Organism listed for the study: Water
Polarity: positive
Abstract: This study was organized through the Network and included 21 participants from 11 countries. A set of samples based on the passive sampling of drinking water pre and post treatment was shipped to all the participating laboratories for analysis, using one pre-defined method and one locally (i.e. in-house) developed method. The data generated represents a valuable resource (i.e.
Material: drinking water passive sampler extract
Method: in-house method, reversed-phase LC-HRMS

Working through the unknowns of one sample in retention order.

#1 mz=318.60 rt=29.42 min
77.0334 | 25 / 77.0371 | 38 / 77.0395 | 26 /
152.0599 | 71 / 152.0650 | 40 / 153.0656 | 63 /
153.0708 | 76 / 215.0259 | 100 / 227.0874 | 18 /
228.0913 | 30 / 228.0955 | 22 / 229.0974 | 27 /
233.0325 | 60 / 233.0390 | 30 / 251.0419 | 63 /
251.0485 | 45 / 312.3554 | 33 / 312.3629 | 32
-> No confident formula. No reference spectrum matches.

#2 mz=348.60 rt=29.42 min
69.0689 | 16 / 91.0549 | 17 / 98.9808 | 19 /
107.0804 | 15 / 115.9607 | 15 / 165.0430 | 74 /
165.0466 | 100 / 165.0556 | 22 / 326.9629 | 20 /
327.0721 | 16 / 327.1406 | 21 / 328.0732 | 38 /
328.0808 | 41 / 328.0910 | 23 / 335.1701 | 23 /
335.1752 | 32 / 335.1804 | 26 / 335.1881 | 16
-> No confident formula. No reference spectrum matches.

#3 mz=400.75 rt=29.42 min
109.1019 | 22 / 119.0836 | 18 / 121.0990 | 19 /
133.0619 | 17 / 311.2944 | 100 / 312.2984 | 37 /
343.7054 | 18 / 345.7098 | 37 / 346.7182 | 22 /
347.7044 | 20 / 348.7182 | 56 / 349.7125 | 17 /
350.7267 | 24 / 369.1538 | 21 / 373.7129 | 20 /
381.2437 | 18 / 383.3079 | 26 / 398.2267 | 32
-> No confident formula. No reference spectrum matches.

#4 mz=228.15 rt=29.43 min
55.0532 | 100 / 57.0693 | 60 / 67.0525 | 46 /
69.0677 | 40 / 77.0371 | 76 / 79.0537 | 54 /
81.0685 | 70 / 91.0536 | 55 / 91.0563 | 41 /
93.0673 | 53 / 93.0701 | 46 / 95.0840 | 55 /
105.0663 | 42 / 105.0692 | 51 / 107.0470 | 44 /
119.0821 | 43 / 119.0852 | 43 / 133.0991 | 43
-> Small ions: 119.0852 C9H11+, 93.0701 C7H9+. No confident formula. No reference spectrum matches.

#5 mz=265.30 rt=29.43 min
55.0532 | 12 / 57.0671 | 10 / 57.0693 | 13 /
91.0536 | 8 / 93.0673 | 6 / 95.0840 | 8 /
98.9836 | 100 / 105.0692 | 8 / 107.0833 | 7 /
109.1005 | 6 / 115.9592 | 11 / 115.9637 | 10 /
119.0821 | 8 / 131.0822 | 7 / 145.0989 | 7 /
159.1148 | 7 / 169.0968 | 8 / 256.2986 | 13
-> No confident formula. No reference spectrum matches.

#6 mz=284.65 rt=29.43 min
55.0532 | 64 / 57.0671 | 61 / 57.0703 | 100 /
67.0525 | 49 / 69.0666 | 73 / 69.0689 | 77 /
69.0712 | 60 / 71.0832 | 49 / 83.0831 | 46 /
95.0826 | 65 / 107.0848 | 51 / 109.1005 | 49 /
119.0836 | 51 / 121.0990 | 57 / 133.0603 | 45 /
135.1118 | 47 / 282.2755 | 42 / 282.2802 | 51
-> Small ions: 57.0703 C4H9+. No confident formula. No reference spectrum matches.

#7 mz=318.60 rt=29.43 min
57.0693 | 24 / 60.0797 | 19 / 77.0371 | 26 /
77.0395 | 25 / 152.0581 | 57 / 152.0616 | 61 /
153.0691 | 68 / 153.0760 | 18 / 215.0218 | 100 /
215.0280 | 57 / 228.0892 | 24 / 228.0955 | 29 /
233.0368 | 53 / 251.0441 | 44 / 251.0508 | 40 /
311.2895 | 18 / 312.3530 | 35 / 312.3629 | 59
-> No confident formula. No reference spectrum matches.

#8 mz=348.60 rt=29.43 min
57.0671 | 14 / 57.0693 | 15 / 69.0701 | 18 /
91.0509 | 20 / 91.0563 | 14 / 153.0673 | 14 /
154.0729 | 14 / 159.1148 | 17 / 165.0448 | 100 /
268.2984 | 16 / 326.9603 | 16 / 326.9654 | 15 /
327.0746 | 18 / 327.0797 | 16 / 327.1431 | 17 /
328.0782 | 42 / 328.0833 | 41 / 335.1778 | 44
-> Small ions: 69.0701 C5H9+. No confident formula. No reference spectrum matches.

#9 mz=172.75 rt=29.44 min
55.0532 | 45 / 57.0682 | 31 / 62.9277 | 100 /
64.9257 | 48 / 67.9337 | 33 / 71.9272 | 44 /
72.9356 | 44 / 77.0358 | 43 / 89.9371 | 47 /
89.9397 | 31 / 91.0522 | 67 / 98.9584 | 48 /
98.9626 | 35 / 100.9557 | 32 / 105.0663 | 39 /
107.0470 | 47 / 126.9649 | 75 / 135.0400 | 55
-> No confident formula. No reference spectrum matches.

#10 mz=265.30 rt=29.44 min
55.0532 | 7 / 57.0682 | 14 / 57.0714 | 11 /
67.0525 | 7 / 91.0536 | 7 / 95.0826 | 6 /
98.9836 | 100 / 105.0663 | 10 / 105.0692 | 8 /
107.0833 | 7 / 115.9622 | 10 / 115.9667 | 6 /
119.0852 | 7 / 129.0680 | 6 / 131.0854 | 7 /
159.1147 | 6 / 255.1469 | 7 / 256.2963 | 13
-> No confident formula. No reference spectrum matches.

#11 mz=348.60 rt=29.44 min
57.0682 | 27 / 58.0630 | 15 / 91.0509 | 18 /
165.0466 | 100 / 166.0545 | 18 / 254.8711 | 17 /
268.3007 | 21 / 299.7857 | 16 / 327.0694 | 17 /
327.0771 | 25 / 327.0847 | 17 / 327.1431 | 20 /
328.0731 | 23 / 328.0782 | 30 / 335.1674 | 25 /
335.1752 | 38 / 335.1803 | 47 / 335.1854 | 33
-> No confident formula. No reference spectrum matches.

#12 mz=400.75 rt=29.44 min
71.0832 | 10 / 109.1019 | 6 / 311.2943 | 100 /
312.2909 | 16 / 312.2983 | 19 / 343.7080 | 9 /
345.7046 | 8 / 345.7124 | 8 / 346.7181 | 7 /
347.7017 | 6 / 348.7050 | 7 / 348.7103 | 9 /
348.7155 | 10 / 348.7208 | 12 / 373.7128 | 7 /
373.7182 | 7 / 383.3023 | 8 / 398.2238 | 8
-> No confident formula. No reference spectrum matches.

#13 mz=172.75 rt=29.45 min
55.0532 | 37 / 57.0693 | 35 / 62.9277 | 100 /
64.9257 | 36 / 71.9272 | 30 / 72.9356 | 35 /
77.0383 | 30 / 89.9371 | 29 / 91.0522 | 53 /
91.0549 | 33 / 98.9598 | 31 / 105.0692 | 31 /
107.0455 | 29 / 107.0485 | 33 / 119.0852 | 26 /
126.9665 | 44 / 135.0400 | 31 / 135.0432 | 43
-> No confident formula. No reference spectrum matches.

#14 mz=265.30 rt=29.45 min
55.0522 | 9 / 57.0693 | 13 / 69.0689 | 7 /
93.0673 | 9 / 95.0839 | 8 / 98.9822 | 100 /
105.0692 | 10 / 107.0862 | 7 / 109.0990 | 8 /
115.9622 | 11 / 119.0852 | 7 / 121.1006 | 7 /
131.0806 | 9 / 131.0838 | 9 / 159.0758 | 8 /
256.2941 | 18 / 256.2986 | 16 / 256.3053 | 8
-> No confident formula. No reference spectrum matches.

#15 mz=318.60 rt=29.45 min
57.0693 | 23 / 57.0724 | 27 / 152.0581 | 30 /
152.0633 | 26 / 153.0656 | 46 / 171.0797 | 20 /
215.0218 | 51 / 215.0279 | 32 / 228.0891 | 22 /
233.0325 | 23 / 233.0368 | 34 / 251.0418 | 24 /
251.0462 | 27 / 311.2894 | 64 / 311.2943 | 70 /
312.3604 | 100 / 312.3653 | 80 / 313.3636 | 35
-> No confident formula. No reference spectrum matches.

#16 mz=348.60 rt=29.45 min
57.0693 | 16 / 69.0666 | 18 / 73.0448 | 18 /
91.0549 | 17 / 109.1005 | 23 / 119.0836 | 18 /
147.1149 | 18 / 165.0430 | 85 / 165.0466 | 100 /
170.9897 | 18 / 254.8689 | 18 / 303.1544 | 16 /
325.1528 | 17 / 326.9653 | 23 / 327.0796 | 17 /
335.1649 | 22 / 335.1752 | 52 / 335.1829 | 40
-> No confident formula. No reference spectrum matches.

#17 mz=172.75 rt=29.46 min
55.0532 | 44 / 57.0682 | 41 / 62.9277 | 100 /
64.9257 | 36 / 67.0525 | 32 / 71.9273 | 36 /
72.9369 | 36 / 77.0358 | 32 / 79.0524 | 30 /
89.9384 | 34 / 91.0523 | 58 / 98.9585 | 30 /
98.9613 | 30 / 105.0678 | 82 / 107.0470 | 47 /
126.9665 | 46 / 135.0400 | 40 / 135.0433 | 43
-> No confident formula. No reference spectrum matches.

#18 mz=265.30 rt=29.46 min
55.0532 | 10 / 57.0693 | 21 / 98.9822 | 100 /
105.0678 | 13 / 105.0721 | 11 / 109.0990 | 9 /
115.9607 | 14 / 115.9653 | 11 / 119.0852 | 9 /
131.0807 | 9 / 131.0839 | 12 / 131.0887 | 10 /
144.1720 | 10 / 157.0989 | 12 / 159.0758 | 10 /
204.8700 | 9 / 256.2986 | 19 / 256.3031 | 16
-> No confident formula. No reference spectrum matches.

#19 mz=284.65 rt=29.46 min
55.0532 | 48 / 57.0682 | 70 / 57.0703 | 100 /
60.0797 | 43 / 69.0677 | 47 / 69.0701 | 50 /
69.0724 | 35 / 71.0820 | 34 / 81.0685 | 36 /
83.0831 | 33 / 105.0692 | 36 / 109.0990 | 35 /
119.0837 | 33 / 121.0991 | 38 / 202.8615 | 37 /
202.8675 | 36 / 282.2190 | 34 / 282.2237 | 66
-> Small ions: 69.0701 C5H9+, 57.0703 C4H9+. No confident formula. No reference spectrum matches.

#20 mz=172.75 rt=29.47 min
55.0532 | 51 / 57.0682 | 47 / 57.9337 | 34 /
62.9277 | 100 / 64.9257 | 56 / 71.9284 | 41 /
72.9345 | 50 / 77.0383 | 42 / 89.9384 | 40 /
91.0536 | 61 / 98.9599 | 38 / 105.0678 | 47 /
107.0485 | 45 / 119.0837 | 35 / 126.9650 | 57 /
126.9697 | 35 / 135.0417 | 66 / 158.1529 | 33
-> No confident formula. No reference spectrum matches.

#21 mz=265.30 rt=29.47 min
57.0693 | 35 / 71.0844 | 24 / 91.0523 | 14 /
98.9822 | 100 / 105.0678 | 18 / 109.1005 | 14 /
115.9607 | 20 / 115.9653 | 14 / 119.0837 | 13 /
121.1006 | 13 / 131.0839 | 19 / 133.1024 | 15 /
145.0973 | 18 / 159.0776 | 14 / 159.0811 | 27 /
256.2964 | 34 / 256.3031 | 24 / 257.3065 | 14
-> No confident formula. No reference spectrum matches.

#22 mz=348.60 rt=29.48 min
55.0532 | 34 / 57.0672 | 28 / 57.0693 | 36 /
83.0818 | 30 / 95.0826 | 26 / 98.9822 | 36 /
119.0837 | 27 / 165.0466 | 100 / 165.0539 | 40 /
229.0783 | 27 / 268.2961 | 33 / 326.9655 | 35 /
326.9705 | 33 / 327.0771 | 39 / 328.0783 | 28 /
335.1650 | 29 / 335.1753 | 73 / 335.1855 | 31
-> No confident formula. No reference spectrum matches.

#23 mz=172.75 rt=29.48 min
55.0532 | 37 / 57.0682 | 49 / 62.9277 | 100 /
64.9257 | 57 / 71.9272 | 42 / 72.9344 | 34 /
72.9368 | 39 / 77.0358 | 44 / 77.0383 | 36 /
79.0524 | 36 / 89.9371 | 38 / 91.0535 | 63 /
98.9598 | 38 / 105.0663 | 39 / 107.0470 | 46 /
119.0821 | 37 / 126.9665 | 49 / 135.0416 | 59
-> No confident formula. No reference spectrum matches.

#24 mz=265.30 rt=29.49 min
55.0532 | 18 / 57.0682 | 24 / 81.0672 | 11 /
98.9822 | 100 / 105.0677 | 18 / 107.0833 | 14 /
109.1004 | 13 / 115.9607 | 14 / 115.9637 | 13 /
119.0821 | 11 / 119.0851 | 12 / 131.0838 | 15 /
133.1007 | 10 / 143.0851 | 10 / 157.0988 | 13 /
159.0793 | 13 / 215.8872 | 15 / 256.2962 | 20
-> No confident formula. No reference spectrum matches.

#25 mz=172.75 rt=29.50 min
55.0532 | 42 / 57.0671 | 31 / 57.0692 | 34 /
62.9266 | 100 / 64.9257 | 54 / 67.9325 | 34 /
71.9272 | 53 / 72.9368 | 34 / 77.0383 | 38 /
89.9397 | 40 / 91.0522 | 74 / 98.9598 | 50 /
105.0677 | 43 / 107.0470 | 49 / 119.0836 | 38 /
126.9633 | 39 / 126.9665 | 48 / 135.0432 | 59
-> No confident formula. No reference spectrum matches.
